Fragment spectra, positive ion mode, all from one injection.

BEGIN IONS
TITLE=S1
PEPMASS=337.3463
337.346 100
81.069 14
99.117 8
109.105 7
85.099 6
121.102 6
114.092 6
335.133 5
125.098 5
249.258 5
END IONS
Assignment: Best ion formula, uncertain: C23H45O+. A better scan would help confirm this. RT 8.7 min.

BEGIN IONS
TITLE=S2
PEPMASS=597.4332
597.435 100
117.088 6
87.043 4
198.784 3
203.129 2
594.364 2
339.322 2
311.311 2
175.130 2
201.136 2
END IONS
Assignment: Best ion formula, uncertain: C32H62NaO8+. Another ion of the same compound would help confirm this. RT 8.7 min.

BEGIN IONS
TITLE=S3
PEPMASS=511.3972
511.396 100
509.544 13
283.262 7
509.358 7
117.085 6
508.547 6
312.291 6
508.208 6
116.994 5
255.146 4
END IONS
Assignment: Best ion formula, uncertain: C28H56NaO6+. A better scan would help confirm this. RT 8.7 min.

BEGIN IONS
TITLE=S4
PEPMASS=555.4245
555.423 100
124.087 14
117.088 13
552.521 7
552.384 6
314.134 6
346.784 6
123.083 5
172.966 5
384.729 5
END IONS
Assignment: Best ion formula, uncertain: C30H60NaO7+. A better scan would help confirm this. RT 8.7 min.

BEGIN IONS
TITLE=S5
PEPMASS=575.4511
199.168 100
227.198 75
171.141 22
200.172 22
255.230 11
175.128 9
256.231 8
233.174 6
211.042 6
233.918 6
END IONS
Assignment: Best ion formula, uncertain: C32H63O8+. A better scan would help confirm this. RT 8.7 min.

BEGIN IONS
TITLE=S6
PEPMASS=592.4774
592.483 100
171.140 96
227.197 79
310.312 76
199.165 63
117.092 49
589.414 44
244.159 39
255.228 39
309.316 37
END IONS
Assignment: Small ions: 117.092 C6H13O2+. RT 8.7 min.

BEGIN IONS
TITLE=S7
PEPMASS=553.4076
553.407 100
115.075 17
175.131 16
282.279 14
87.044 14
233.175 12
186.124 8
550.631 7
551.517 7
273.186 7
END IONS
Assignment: Best ion formula, uncertain: C30H58NaO7+. A better scan would help confirm this. RT 8.8 min.

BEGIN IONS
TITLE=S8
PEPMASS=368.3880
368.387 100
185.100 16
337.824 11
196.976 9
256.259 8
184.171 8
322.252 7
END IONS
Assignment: Composition C24H50NO+; not identified further. A better scan would help confirm this. RT 8.9 min.

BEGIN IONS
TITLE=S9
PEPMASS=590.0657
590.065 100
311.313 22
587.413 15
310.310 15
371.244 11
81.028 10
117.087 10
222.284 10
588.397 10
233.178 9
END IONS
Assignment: Likely inorganic or metal-containing ion. A better scan would help confirm this. RT 9.0 min.

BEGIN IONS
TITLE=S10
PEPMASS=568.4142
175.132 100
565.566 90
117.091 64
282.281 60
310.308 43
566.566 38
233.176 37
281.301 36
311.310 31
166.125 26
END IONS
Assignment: Small ions: 117.091 C6H13O2+. RT 9.0 min.

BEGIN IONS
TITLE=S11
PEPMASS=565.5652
565.566 100 precursor
282.280 53 C18H36NO+
310.311 51 C20H40NO+
281.292 23
563.374 17
309.327 17 C20H41N2+
117.087 11
175.131 10
327.333 10
283.278 9
END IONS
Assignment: Best ion formula, uncertain: C36H73N2O2+. RT 9.0 min.
Chance of each structure for C36H72N2O2 [M+H]+: N-[2-(hexadecanoylamino)ethyl]octadecanamide, CCCCCCCCCCCCCCCCCC(=O)NCCNC(=O)CCCCCCCCCCCCCCC: 0.32; N-[4-(hexadecanoylamino)butyl]hexadecanamide, CCCCCCCCCCCCCCCC(=O)NCCCCNC(=O)CCCCCCCCCCCCCCC: 0.09; none of these: 0.59

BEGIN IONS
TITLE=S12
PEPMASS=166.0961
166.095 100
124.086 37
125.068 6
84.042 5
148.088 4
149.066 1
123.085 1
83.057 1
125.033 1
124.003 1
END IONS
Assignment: Losses from the precursor: C2H2O to 124.086. Small ions: 124.086 C6H10N3+. RT 9.1 min.

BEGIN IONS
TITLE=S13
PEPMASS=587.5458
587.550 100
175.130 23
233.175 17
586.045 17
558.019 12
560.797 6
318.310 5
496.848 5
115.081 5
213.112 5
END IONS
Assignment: Best ion formula, uncertain: C36H72N2NaO2+. Another ion of the same compound would help confirm this. RT 9.1 min.

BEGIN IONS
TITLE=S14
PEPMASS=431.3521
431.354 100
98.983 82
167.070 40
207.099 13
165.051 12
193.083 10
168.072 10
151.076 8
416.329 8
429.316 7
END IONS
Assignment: Best ion formula, uncertain: C28H47O3+. RT 9.2 min.

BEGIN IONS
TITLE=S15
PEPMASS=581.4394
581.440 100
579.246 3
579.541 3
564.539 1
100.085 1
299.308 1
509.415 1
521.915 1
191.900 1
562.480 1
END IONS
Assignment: Best ion formula, uncertain: C32H62NaO7+. Another ion of the same compound would help confirm this. RT 9.2 min.

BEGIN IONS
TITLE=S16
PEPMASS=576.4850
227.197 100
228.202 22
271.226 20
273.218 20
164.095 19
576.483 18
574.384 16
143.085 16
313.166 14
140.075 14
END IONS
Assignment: Best ion formula, uncertain: C32H66NO7+. A better scan would help confirm this. RT 9.2 min.

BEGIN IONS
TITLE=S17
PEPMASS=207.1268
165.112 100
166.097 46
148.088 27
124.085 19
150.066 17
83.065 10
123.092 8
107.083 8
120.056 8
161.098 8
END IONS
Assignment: Unassigned. RT 9.2 min.

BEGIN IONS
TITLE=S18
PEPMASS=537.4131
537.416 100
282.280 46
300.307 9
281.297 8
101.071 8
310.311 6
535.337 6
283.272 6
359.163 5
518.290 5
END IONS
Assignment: Small ions: 101.071 C4H9N2O+. RT 9.3 min.

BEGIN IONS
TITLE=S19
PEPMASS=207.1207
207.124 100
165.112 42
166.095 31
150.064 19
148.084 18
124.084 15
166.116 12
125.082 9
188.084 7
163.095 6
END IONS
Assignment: No confident match or formula. RT 9.3 min.

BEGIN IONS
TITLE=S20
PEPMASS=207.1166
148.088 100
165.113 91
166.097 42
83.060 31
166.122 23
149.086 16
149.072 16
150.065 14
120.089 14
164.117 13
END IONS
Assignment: Not annotated. RT 9.4 min.

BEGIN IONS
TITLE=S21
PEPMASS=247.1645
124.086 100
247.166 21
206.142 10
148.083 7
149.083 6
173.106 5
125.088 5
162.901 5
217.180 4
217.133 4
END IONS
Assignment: Best ion formula, uncertain: C11H23N2O4+. A better scan would help confirm this. Much of the strong signal is not assigned to this ion. RT 9.4 min.

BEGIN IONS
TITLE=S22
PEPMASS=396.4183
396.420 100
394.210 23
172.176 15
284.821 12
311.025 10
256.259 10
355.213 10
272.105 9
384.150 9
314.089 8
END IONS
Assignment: Best ion formula, uncertain: C26H54NO+. A better scan would help confirm this. RT 9.4 min.

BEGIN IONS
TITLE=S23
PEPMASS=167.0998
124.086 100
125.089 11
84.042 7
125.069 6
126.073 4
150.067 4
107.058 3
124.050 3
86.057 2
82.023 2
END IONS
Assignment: Ion C8H12N3O+, likely [M+H]+ of C8H11N3O; structure open. The selected precursor is its M+1 isotope peak. RT 9.5 min.

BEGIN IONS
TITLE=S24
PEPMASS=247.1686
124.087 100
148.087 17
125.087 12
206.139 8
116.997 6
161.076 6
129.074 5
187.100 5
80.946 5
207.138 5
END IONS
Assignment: Best ion formula, uncertain: C16H23O2+. A better scan would help confirm this. RT 9.5 min.

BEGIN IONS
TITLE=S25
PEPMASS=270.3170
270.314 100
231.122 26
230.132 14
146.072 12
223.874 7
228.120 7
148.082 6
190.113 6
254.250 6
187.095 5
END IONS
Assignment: Best ion formula, uncertain: C18H40N+. A better scan would help confirm this. RT 9.5 min.

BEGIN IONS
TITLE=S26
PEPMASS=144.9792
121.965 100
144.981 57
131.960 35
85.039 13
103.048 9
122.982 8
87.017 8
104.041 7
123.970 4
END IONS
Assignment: Likely inorganic or metal-containing ion. A better scan would help confirm this. RT 9.6 min.

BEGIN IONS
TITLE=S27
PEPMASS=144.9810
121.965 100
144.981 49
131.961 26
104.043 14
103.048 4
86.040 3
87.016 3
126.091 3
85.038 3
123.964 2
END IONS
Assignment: Best ion formula, uncertain: C2H7ClO3P+. A better scan would help confirm this. Much of the strong signal is not assigned to this ion. RT 9.7 min.

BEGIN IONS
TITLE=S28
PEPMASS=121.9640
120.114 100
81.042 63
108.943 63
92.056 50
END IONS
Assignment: Likely inorganic or metal-containing ion. A better scan would help confirm this. RT 9.7 min.

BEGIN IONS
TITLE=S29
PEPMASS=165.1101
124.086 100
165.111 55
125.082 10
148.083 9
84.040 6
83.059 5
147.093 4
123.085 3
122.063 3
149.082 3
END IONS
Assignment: Best ion formula, uncertain: C6H14N4Na+. This spectrum alone may not be enough to confirm it. RT 9.7 min.

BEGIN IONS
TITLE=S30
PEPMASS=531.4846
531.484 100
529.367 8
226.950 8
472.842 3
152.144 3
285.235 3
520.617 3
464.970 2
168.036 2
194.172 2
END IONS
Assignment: Best ion formula, uncertain: C32H64N2NaO2+. Another ion of the same compound would help confirm this. RT 9.7 min.

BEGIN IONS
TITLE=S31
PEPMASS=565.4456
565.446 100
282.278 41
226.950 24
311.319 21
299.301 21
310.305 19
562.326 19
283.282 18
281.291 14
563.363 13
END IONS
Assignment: Best ion formula, uncertain: C32H62NaO6+. Another ion of the same compound would help confirm this. RT 9.8 min.

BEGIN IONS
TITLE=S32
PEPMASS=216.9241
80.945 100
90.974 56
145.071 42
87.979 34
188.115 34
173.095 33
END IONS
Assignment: Probably not a sample metabolite as such: salt cluster ion, C2O2ClF3Na3+. A better scan would help confirm this. RT 9.8 min.

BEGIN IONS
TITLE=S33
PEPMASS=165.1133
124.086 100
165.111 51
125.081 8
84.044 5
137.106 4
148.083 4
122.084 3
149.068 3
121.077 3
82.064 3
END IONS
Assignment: Small ions: 124.086 C6H10N3+. Ranked ion formulas (unconfirmed): C8H13N4+ (51% of fragment height). RT 9.8 min.

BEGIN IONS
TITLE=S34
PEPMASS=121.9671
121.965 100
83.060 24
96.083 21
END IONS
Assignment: Likely inorganic or metal-containing ion. A better scan would help confirm this. RT 9.9 min.

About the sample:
Organism: Homo sapiens
MS platform: maXis impact HD
Extract: 90% ethanol-water
Method: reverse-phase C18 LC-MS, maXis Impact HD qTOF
Material: stool (fecal swab)
Project: American Gut Phase 1 - Metabolomics
Keywords: human, stool, fecal, metabolome
